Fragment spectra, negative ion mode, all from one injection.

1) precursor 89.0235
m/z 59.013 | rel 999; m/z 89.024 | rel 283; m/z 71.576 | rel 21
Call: Ion formula probably C3H5O3-. May be an in-source fragment. Estimated probability 0.74. tR 43 s. Collision energy 57.
Annotated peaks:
- 59.013 C2H3O2- (CH2O lost)
- 89.024 precursor

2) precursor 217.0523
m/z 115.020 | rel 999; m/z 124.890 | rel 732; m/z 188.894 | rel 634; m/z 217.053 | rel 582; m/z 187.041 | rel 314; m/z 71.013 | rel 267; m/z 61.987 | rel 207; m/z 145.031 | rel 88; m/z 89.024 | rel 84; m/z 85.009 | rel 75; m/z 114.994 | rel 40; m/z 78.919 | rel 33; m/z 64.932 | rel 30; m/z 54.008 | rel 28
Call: Neutral losses: CH2O to 187.041. No confident formula. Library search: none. tR 44 s. Collision energy 57.

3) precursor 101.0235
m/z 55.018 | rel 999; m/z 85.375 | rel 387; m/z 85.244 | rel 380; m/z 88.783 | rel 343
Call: Ion formula probably C4H5O3-. This scan alone may not settle the call. tR 44 s. Collision energy 57.

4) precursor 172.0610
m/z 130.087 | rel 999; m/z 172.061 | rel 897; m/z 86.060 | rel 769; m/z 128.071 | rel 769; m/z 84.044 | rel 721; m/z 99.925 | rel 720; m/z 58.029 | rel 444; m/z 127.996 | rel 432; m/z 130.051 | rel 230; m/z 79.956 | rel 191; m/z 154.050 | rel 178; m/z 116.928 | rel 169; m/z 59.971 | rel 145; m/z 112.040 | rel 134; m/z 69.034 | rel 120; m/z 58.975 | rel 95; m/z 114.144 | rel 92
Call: Composition C7H10NO4-; not identified further. Estimated probability 1.00. tR 44 s. Collision energy 57.
Annotated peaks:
- 58.029 C2H4NO-
- 69.034 C4H5O-
- 84.044 C4H6NO- (C3H4O3 lost)
- 86.060 C4H8NO- (C3H2O3 lost)
- 112.040 C5H6NO2- (C2H4O2 lost)
- 128.071 C6H10NO2- (CO2 lost)
- 130.051 C5H8NO3- (C2H2O lost)
- 154.050 C7H8NO3- (H2O lost)
- 172.061 precursor

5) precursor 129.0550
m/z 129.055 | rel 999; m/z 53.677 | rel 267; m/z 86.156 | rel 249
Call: Ion formula probably C6H9O3-. This scan alone may not settle the call. tR 45 s. Collision energy 57.

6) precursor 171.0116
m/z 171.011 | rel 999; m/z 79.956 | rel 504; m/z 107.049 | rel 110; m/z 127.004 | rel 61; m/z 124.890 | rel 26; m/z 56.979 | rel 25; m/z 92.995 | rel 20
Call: [M-H]- of C7H8O3S; best candidate, uncertain: p-Toluenesulfonic acid, Cc1ccc(S(=O)(=O)O)cc1. Estimated probability 0.50. tR 45 s. Collision energy 57.
Annotated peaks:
- 56.979 C2HS-
- 107.049 C7H7O- (O2S lost)
- 171.011 precursor
Ranked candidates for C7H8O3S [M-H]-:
- p-Toluenesulfonic acid, Cc1ccc(S(=O)(=O)O)cc1 (50%)
- 2-Methylbenzenesulfonic acid, Cc1ccccc1S(=O)(=O)O (26%)
- 3-methylbenzenesulfonic acid, Cc1cccc(S(=O)(=O)O)c1 (6%)
- cyclohexa-2,5-dien-1-ylidenemethanesulfonic acid, O=S(=O)(O)C=C1C=CCC=C1 (5%)
- something else (13%)

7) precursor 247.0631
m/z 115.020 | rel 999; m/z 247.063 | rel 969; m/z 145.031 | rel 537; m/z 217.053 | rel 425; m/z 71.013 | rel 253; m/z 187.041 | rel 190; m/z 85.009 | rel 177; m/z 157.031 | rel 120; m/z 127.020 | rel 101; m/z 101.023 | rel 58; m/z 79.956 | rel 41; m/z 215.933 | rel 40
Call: Neutral losses: CH2O to 217.053, C2H4O2 to 187.041, C5H8O4 to 115.020, C6H10O5 to 85.009. Formula candidates: C10H15O5S- (score 0.25, explains 88%). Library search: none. tR 45 s. Collision energy 57.

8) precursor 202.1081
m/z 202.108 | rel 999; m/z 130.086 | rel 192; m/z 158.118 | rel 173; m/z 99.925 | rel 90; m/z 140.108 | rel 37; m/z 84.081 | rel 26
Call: C9H16NO4-; most likely C9H17NO4 as [M-H]-. No structure assigned. Likely class: Carboxylic acids and derivatives. Estimated probability 0.90. tR 45 s. Collision energy 57.
Annotated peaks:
- 84.081 C5H10N-
- 130.086 C6H12NO2- (C3H4O2 lost)
- 140.108 C8H14NO- (CH2O3 lost)
- 158.118 C8H16NO2- (CO2 lost)
- 202.108 precursor
Ranked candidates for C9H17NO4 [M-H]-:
- N-Lactoyl-leucine (N-Lac-Leu), CC(C)CC(NC(=O)C(C)O)C(=O)O (16%)
- something else (84%)

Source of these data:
Instrument: Thermo Q Exactive HF hybrid Orbitrap
Medium: Brain Heart Infusion
Run type: medium control
Material: bacterial growth medium
Dose: 20 µM
Sample metadata: factor: Mecillinam; chromatography: HILIC; ACQUITY UPLC BEH Amide (150 x 2.1mm,1.7um)
Title: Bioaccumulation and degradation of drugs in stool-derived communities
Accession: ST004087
